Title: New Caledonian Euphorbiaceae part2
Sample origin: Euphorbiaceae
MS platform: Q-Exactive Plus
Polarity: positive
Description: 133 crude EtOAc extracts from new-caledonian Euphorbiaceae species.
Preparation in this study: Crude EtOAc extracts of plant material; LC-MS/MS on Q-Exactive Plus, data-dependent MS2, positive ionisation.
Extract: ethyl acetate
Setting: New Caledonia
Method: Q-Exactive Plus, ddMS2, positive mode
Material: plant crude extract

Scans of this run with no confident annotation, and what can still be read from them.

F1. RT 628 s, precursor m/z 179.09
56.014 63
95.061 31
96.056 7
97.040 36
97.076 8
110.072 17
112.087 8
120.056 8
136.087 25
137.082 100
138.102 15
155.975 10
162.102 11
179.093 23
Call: Low-mass fragments fit 137.082 C6H9N4+, 112.087 C5H10N3+, 110.072 C5H8N3+, 97.076 C5H9N2+, 97.040 C4H5N2O+, 96.056 C4H6N3+, 95.061 C5H7N2+.

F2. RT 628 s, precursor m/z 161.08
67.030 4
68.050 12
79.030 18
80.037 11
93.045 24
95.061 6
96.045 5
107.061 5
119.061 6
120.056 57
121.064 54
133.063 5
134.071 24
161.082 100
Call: Low-mass fragments fit 107.061 C6H7N2+, 96.045 C5H6NO+, 95.061 C5H7N2+, 93.045 C5H5N2+, 79.030 C4H3N2+, 68.050 C4H6N+, 67.030 C3H3N2+.

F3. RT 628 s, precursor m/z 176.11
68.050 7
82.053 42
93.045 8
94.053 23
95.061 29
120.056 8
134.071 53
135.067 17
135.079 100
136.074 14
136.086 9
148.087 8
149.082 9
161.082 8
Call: No annotation.

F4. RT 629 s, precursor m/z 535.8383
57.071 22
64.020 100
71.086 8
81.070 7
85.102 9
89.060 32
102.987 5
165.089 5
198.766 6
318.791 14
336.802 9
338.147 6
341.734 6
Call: Low-mass fragments fit 89.060 C4H9O2+, 85.102 C6H13+, 81.070 C6H9+.

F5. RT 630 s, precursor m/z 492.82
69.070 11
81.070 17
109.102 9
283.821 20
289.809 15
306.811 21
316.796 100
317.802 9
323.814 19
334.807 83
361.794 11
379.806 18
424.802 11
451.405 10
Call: Likely inorganic or metal-containing ion.

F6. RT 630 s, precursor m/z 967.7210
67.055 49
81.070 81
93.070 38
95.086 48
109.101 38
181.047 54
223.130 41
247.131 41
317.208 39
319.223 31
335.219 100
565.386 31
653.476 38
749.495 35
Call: Low-mass fragments fit 109.101 C8H13+, 95.086 C7H11+, 93.070 C7H9+, 81.070 C6H9+.

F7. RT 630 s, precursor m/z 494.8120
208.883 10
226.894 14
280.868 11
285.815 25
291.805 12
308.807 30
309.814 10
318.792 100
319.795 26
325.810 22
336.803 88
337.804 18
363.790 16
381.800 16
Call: Likely inorganic or metal-containing ion.

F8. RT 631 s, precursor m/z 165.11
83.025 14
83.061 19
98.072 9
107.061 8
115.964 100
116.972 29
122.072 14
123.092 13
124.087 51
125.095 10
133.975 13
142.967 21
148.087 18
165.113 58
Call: Low-mass fragments fit 98.072 C4H8N3+, 83.061 C4H7N2+.

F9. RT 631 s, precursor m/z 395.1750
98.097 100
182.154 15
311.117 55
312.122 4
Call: Low-mass fragments fit 98.097 C6H12N+.

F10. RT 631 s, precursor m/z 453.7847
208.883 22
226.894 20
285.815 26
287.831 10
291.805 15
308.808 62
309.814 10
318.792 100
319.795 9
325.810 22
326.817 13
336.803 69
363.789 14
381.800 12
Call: Likely inorganic or metal-containing ion.

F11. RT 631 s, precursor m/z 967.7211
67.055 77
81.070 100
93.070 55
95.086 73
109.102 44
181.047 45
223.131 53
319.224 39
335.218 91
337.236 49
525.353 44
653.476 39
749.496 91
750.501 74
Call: Low-mass fragments fit 109.102 C8H13+, 95.086 C7H11+, 93.070 C7H9+, 81.070 C6H9+, 67.055 C5H7+.

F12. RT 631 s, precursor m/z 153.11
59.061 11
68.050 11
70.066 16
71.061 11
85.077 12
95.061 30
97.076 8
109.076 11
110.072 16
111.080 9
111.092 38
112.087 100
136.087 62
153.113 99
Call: Low-mass fragments fit 85.077 C4H9N2+, 71.061 C3H7N2+, 70.066 C4H8N+.

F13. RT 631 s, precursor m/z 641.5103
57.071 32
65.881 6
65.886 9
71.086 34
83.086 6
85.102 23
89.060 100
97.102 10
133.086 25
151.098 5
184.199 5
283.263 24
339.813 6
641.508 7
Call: Low-mass fragments fit 97.102 C7H13+, 89.060 C4H9O2+, 85.102 C6H13+, 83.086 C6H11+, 71.086 C5H11+.

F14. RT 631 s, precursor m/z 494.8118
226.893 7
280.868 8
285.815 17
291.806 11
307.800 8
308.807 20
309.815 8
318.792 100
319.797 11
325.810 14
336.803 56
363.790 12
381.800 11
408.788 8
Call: Likely inorganic or metal-containing ion.

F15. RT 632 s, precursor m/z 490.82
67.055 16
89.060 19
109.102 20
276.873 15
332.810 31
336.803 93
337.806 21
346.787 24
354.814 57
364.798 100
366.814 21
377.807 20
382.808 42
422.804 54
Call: Likely inorganic or metal-containing ion.

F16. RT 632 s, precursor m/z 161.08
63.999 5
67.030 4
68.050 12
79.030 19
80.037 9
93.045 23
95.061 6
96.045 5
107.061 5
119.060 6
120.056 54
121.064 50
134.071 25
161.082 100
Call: Low-mass fragments fit 107.061 C6H7N2+, 96.045 C5H6NO+, 95.061 C5H7N2+, 93.045 C5H5N2+, 79.030 C4H3N2+, 68.050 C4H6N+, 67.030 C3H3N2+.

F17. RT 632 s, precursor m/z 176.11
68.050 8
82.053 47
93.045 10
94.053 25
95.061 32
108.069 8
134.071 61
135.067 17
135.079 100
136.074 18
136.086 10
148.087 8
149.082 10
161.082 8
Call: Unassigned.

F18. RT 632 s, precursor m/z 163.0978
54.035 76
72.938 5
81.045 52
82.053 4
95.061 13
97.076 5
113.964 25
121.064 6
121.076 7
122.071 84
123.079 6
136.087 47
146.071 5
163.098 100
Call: Low-mass fragments fit 136.087 C7H10N3+, 122.071 C6H8N3+, 121.076 C7H9N2+, 95.061 C5H7N2+, 81.045 C4H5N2+.

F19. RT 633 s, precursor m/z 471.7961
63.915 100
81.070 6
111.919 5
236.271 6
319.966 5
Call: Likely inorganic or metal-containing ion.

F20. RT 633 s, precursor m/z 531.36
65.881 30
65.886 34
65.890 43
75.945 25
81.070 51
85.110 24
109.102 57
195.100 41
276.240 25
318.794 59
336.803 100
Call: Low-mass fragments fit 109.102 C8H13+, 81.070 C6H9+.

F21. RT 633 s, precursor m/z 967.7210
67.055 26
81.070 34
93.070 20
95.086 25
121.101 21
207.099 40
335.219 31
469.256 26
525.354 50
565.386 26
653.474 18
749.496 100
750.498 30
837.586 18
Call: Low-mass fragments fit 121.101 C9H13+, 95.086 C7H11+, 93.070 C7H9+, 81.070 C6H9+, 67.055 C5H7+.

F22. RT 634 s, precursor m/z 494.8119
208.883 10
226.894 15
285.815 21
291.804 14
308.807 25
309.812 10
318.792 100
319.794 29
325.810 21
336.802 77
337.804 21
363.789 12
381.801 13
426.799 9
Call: Likely inorganic or metal-containing ion.

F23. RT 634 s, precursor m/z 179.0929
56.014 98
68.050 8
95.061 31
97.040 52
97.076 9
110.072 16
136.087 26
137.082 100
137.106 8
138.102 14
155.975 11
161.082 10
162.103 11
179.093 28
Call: Low-mass fragments fit 137.082 C6H9N4+, 136.087 C7H10N3+, 110.072 C5H8N3+, 97.076 C5H9N2+, 97.040 C4H5N2O+, 95.061 C5H7N2+, 68.050 C4H6N+.

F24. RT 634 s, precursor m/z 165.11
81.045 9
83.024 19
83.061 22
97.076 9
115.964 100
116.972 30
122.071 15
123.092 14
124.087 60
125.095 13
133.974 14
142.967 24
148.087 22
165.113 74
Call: Low-mass fragments fit 97.076 C5H9N2+, 83.061 C4H7N2+.

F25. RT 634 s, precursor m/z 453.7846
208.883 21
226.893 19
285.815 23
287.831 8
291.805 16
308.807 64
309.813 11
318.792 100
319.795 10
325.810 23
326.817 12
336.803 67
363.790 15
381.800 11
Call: Likely inorganic or metal-containing ion.

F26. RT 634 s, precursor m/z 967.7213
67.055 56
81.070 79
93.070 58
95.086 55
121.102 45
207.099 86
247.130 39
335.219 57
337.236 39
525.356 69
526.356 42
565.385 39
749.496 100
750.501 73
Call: Low-mass fragments fit 121.102 C9H13+, 95.086 C7H11+, 93.070 C7H9+, 81.070 C6H9+.

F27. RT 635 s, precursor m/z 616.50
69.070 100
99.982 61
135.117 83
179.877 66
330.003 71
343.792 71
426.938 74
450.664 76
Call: Likely inorganic or metal-containing ion.

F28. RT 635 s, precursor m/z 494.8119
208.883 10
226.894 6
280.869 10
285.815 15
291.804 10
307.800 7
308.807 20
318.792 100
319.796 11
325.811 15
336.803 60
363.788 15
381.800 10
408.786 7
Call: Likely inorganic or metal-containing ion.

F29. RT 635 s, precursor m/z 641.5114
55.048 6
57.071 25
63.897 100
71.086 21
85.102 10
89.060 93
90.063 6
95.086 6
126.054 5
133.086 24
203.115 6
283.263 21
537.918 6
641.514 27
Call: Low-mass fragments fit 95.086 C7H11+, 89.060 C4H9O2+, 85.102 C6H13+, 71.086 C5H11+.
